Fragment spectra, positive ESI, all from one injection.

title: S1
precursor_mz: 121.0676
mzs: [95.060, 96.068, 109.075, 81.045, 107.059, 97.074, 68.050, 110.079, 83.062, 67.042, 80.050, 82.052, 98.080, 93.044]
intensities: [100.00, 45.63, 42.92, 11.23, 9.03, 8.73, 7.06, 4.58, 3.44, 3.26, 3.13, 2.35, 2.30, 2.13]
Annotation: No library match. No formula scored well. Eluted at 0.2 min.

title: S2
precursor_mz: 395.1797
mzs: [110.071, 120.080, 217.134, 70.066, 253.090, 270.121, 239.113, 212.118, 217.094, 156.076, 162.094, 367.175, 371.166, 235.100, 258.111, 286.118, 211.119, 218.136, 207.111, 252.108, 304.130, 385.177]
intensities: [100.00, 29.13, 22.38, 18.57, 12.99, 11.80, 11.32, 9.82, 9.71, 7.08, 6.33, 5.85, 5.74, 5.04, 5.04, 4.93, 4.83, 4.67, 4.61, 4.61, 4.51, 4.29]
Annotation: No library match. No formula scored well. Low-mass fragments fit 120.080 C8H10N+, 110.071 C5H8N3+. Commonly read as 120.080 (phenylalanine immonium), 110.071 (histidine immonium), though other structures fit. Eluted at 0.6 min.

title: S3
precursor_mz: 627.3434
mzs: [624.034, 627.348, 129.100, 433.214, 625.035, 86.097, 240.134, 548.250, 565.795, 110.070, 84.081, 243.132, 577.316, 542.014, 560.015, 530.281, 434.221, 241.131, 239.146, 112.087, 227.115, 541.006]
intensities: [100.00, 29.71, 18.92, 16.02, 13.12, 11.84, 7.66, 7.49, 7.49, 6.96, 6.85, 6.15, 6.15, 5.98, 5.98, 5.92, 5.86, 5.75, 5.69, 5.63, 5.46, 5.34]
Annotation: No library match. No formula scored well. Low-mass fragments fit 110.070 C5H8N3+, 86.097 C5H12N+. Eluted at 3.5 min.

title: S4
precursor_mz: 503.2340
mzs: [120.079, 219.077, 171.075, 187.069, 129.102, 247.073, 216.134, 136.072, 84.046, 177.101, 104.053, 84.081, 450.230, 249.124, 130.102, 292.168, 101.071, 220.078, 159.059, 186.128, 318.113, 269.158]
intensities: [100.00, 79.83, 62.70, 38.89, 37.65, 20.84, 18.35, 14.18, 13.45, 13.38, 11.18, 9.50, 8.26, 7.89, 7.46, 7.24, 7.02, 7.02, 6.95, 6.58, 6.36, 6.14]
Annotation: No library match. No formula scored well. Low-mass fragments fit 171.075 C7H11N2O3+, 129.102 C6H13N2O+, 101.071 C4H9N2O+, 84.081 C5H10N+. Eluted at 3.8 min.

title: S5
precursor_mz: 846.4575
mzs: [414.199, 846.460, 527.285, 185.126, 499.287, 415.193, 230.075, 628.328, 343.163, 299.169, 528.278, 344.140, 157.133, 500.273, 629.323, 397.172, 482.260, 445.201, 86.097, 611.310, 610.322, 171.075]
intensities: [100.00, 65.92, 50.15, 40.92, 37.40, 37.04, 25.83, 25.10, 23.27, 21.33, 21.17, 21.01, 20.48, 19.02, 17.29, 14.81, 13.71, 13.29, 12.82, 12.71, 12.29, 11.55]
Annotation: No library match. No formula scored well. Low-mass fragments fit 171.075 C7H11N2O3+, 157.133 C8H17N2O+, 86.097 C5H12N+. Eluted at 4.1 min.

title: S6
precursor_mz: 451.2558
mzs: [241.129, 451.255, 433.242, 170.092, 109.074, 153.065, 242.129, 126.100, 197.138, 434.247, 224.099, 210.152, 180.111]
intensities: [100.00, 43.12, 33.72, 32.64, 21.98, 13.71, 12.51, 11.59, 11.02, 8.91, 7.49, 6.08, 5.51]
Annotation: Likely formula C22H34N4O6 ([M+H]+, ion C22H35N4O6+). (p = 0.82). Eluted at 4.6 min.
Fragment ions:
  153.065 C7H9N2O2+
  170.092 C7H12N3O2+
  180.111 C9H14N3O+
  197.138 C9H17N4O+
  241.129 C10H17N4O3+
  242.129 C16H18O2+•
  433.242 C22H33N4O5+ loss of H2O
  451.255 precursor

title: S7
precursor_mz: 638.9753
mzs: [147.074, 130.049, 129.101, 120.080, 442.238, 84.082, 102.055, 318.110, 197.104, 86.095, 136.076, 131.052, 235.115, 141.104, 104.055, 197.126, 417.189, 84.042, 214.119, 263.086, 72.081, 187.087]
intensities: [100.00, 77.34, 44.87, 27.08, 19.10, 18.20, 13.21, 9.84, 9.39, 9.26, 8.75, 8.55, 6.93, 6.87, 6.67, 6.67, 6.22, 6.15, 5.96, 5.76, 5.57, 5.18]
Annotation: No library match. No formula scored well. Low-mass fragments fit 130.049 C5H8NO3+, 120.080 C8H10N+, 72.081 C4H10N+. Commonly read as 120.080 (phenylalanine immonium), though other structures fit. Eluted at 4.9 min.

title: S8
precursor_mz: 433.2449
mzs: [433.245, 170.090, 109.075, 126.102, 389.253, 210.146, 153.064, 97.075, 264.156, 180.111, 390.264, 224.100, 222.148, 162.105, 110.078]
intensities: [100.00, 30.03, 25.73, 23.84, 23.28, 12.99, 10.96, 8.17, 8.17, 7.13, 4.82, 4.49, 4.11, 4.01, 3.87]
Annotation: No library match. No formula scored well. Losses from the precursor: CO2 to 389.253. Low-mass fragments fit 109.075 C6H9N2+, 97.075 C5H9N2+. Eluted at 5.0 min.

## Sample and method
Source given for the study: food metagenome
MS platform: maXis
Study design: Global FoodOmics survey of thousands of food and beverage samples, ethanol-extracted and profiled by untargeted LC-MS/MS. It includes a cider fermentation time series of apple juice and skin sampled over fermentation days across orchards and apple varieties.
Extract: ethanol-water
Method: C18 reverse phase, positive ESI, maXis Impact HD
Material: food
Data set: GFOP - Food - Plate1-26;28
Accession: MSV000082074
